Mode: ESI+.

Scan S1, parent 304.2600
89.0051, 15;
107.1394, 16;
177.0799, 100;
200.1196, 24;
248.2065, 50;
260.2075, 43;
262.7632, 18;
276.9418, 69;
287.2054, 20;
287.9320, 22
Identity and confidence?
Composition C18H35NNaO+; not identified further. This ion alone may not settle the call. Some main peaks are unassigned, so the spectrum may be mixed. RT = 27.1 min

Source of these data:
Sample origin: Homo sapiens
Acquired on: LTQ Orbitrap Velos
Material: primary human airway epithelial cells
Method: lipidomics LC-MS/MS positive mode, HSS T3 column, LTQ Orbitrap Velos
Time: 48 h
Treatment: icMERS-CoV infection
Data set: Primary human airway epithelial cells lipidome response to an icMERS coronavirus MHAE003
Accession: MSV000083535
